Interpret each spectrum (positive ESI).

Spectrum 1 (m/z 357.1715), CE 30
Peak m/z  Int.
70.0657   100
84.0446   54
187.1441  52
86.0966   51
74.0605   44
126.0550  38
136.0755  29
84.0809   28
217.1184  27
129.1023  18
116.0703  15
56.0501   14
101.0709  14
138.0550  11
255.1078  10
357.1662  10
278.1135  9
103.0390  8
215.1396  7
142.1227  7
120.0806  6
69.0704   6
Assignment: By mass alone: 86.0966 C5H12N+, 84.0446 C4H6NO+, 70.0657 C4H8N+. No confident formula. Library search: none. The spectrum may be mixed. tR 278 s.

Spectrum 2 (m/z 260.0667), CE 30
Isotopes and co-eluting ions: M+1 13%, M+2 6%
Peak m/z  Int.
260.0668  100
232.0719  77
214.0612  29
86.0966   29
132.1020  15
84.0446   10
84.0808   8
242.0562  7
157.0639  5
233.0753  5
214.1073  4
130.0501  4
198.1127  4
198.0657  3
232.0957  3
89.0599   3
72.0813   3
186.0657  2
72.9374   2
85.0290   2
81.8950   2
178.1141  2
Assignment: Neutral losses: CO to 232.0719, CH2O2 to 214.0612. By mass alone: 132.1020 C6H14NO2+, 86.0966 C5H12N+, 84.0446 C4H6NO+. No confident formula. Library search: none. tR 280 s.

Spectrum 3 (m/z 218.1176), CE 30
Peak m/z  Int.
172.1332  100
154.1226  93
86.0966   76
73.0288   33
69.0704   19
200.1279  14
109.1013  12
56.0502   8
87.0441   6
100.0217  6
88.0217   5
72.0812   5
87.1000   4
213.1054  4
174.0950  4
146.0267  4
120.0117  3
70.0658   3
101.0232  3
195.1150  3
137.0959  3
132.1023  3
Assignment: Composition C13H16NO2+; not identified further. This ion alone may not settle the call. The spectrum may be mixed. tR 283 s.

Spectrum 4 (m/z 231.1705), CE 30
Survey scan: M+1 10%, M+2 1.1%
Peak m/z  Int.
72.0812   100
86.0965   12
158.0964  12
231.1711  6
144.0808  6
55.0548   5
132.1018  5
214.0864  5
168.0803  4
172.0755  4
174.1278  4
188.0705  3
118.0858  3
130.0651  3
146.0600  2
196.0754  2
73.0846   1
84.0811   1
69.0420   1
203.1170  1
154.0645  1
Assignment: C11H23N2O3+; most likely C11H22N2O3 as [M+H]+. No structure assigned. A better scan would help confirm this. tR 286 s.
Structure candidates for C11H22N2O3 [M+H]+, most likely first: 16% Valylleucine, CC(C)CC(NC(=O)C(N)C(C)C)C(=O)O; 5% ValylIsoleucine, CCC(C)C(NC(=O)C(N)C(C)C)C(=O)O; 79% not listed

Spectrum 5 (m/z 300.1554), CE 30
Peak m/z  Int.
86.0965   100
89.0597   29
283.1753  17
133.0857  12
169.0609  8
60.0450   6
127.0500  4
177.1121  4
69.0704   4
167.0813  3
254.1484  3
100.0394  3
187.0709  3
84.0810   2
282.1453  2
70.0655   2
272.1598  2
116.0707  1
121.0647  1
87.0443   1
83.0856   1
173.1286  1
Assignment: Tentative composition C13H22N3O5+. This ion alone may not settle the call. The spectrum may be mixed. tR 287 s.

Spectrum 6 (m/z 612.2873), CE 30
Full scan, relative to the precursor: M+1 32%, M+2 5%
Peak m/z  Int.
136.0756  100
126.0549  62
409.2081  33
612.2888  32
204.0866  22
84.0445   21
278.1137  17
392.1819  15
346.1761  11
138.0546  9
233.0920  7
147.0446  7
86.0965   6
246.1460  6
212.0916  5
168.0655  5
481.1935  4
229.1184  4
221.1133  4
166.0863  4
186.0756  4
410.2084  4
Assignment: Neutral losses: C8H13NO5 to 409.2081. By mass alone: 136.0756 C8H10NO+, 126.0549 C6H8NO2+, 84.0445 C4H6NO+. No confident formula. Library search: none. tR 288 s.

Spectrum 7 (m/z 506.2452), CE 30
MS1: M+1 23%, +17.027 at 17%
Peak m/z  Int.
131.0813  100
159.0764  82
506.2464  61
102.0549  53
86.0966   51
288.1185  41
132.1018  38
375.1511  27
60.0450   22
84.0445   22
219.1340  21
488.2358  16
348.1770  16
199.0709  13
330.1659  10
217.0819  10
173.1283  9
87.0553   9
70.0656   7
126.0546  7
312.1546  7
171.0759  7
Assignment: Neutral losses: H2O to 488.2358. Fragments: 288.1185 C11H18N3O6+, 159.0764 C6H11N2O3+, 132.1018 C6H14NO2+, 131.0813 C5H11N2O2+, 102.0549 C4H8NO2+, 86.0966 C5H12N+. Tentative composition C20H36N5O10+. tR 289 s.
Structure candidates for C20H35N5O10 [M+H]+, most likely first: 10% CC(C)CC(NC(=O)C(NC(=O)C(CO)NC(=O)C(C)NC(=O)C(N)CC(=O)O)C(C)O)C(=O)O; 6% CCC(C)C(NC(=O)C(CO)NC(=O)C(CCC(=O)O)NC(=O)C(NC(=O)CN)C(C)O)C(=O)O; 5% CCC(C)C(N)C(=O)NC(C(=O)NCC(=O)NC(CO)C(=O)NC(CCC(=O)O)C(=O)O)C(C)O; 79% not listed

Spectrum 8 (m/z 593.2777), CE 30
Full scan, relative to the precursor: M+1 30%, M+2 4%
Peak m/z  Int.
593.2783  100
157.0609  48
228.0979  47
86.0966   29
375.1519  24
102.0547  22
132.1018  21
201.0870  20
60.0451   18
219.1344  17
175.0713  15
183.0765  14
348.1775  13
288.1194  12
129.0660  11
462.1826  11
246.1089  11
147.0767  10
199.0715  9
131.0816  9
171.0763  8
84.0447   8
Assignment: By mass alone: 157.0609 C6H9N2O3+, 102.0547 C4H8NO2+, 86.0966 C5H12N+. No confident formula. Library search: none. tR 291 s.

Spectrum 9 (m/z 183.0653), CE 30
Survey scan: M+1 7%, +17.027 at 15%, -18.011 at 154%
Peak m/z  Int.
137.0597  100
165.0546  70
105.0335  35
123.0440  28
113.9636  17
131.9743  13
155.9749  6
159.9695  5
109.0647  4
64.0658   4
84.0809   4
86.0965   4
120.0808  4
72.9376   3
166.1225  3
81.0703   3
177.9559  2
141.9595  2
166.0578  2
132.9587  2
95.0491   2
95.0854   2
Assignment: Neutral losses: H2O to 165.0546, CH2O2 to 137.0597, C2H4O2 to 123.0440. Main product ions: 165.0546 C9H9O3+, 137.0597 C8H9O2+, 123.0440 C7H7O2+, 109.0647 C7H9O+, 105.0335 C7H5O+. [M+H]+ of C9H10O4; best candidate, uncertain: 3,5-Dihydroxyphenylpropionoic acid, O=C(O)CCc1cc(O)cc(O)c1. tR 294 s.
Structure candidates for C9H10O4 [M+H]+, most likely first: 60% 3,5-Dihydroxyphenylpropionoic acid, O=C(O)CCc1cc(O)cc(O)c1; 40% not listed

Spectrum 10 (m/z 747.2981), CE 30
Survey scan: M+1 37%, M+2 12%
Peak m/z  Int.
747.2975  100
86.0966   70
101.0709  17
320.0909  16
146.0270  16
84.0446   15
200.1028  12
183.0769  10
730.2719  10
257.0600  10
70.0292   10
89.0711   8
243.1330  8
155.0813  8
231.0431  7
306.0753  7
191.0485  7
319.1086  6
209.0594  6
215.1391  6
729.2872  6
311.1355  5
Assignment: Neutral losses: NH3 to 730.2719. By mass alone: 101.0709 C4H9N2O+, 86.0966 C5H12N+, 84.0446 C4H6NO+. No confident formula. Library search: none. tR 304 s.

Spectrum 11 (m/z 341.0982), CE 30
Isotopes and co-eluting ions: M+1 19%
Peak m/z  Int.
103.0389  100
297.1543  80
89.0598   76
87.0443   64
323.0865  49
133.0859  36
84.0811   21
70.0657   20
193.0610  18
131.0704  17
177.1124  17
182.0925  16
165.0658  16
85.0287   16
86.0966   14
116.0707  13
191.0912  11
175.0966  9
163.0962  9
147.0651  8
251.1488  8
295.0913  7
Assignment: Neutral losses: C6H8O6 to 165.0658. Fragments: 103.0389 C4H7O3+, 89.0598 C4H9O2+, 87.0443 C4H7O2+. C14H17N2O8+; most likely C14H16N2O8 as [M+H]+. No structure assigned. tR 306 s.
Structure candidates for C14H16N2O8 [M+H]+, most likely first: 39% Vulgaxanthin-II, O=C(O)CCC(N=CC=C1C=C(C(=O)O)NC(C(=O)O)C1)C(=O)O; 61% not listed

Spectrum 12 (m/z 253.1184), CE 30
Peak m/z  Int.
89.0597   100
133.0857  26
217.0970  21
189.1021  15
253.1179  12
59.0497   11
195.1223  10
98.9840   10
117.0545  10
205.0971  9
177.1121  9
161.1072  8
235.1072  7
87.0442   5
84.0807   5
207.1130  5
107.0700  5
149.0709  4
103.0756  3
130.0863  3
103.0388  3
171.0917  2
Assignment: By mass alone: 133.0857 C6H13O3+, 89.0597 C4H9O2+, 59.0497 C3H7O+. No confident formula. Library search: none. The spectrum may be mixed. tR 308 s.

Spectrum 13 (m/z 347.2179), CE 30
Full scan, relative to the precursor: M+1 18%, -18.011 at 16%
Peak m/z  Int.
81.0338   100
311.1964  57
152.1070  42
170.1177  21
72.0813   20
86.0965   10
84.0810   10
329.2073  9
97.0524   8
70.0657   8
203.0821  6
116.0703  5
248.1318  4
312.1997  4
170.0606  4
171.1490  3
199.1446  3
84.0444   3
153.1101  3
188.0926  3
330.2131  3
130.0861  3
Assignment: Neutral losses: 2 H2O to 311.1964. Tentative formulas, best first: C16H31N2O6+, score 0.89. The first would be C16H30N2O6 as [M+H]+. Under C16H31N2O6+: assigned ions: 311.1964 C16H27N2O4+, 170.1177 C9H16NO2+, 152.1070 C9H14NO+, 86.0965 C5H12N+, 81.0338 C5H5O+, 72.0813 C4H10N+. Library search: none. tR 314 s.

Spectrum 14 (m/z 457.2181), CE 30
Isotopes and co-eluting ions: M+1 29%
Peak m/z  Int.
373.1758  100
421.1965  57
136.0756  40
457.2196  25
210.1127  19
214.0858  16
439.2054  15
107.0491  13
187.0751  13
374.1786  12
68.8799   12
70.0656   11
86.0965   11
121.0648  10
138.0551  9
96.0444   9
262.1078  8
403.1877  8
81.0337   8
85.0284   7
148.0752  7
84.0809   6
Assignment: Neutral losses: 2 H2O to 421.1965. Main product ions: 439.2054 C21H31N2O8+, 421.1965 C21H29N2O7+, 373.1758 C20H25N2O5+, 214.0858 C13H12NO2+, 210.1127 C11H16NO3+, 136.0756 C8H10NO+. C21H33N2O9+; most likely C21H32N2O9 as [M+H]+. No structure assigned. tR 316 s.

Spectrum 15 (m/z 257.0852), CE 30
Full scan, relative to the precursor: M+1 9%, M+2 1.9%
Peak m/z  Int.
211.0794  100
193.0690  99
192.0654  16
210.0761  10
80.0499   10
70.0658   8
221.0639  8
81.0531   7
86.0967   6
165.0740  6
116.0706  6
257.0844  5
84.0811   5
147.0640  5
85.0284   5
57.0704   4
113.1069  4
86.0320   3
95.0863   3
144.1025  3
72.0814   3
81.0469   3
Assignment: Neutral losses: CH2O2 to 211.0794, CH2O2 + H2O to 193.0690. Tentative formulas, best first: C12H17O4S+, score 0.16. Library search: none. tR 316 s.

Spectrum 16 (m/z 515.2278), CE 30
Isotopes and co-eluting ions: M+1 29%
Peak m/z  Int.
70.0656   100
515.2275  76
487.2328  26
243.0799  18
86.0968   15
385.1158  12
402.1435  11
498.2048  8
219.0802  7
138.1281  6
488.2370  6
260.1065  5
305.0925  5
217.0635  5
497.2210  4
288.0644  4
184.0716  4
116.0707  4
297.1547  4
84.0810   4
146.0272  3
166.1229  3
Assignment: Neutral losses: CO to 487.2328. By mass alone: 138.1281 C9H16N+, 86.0968 C5H12N+, 70.0656 C4H8N+. No confident formula. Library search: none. tR 319 s.

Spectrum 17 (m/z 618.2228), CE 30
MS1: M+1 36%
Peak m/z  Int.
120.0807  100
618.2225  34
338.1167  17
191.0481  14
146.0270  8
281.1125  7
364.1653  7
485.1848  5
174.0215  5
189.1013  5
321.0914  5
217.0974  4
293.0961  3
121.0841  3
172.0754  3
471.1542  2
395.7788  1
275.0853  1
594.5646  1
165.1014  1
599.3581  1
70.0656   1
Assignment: Peaks explained: 146.0270 C5H8NO2S+, 120.0807 C8H10N+. Tentative composition C28H36N5O9S+. tR 322 s.

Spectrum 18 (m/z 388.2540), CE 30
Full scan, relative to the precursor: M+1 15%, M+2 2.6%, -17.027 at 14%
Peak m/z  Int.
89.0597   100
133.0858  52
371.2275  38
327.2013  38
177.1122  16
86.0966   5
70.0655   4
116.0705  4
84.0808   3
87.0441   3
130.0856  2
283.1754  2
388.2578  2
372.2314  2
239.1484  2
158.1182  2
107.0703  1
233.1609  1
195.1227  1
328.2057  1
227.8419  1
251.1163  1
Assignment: Neutral losses: NH3 to 371.2275. Main product ions: 371.2275 C16H35O9+, 327.2013 C14H31O8+, 177.1122 C8H17O4+, 133.0858 C6H13O3+, 89.0597 C4H9O2+. Likely Octaethylene glycol, OCCOCCOCCOCCOCCOCCOCCOCCO (C16H34O9, [M+NH4]+). Likely class: Organooxygen compounds. tR 328 s.
Structure candidates for C16H34O9 [M+NH4]+, most likely first: 86% Octaethylene glycol, OCCOCCOCCOCCOCCOCCOCCOCCO; 14% not listed

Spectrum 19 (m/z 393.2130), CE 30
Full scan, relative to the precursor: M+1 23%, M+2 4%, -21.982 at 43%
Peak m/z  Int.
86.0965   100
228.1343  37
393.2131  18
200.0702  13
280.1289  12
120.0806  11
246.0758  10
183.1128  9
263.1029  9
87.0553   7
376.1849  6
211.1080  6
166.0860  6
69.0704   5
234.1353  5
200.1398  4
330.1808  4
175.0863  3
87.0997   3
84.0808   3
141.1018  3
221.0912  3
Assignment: Peaks explained: 228.1343 C10H18N3O3+, 86.0965 C5H12N+. Tentatively Leu-Asn-Phe, CC(C)CC(N)C(=O)NC(CC(N)=O)C(=O)NC(Cc1ccccc1)C(=O)O or a related isomer (C19H28N4O5, [M+H]+). tR 336 s.
Structure candidates for C19H28N4O5 [M+H]+, most likely first: 30% Leu-Asn-Phe, CC(C)CC(N)C(=O)NC(CC(N)=O)C(=O)NC(Cc1ccccc1)C(=O)O; 10% Ile-Asn-Phe, CCC(C)C(N)C(=O)NC(CC(N)=O)C(=O)NC(Cc1ccccc1)C(=O)O; 60% not listed

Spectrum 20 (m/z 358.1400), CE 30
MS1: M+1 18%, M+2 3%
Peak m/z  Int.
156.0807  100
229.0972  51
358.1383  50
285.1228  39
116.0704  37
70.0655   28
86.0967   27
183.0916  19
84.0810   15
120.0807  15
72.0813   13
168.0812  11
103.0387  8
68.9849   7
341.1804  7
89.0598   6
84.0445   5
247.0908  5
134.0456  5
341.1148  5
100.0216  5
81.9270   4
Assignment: Neutral losses: C5H7NO3 to 229.0972. Main product ions: 285.1228 C16H17N2O3+, 229.0972 C13H13N2O2+, 156.0807 C11H10N+, 116.0704 C5H10NO2+, 86.0967 C5H12N+, 70.0655 C4H8N+. Tentative composition C18H20N3O5+. tR 348 s.

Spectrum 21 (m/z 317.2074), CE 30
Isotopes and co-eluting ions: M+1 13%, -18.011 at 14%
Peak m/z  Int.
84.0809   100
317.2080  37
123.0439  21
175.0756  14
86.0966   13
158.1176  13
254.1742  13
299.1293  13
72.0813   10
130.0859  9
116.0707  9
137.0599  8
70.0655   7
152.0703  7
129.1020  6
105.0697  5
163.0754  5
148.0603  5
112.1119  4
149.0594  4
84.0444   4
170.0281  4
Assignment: C15H29N2O5+; most likely C15H28N2O5 as [M+H]+. No structure assigned. A better scan would help confirm this. tR 351 s.

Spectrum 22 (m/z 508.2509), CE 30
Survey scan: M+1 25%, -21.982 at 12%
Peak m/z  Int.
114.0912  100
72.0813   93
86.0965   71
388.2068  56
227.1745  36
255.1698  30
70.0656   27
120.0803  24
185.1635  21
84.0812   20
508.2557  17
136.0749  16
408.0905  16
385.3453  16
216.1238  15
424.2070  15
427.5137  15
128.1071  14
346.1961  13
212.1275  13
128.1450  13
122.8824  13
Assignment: Fragments: 388.2068 C17H30N3O7+, 114.0912 C6H12NO+, 86.0965 C5H12N+, 72.0813 C4H10N+. C21H38N3O11+; most likely C21H37N3O11 as [M+H]+. No structure assigned. tR 355 s.

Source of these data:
Instrument: Thermo Scientific Q Exactive Plus
Accession: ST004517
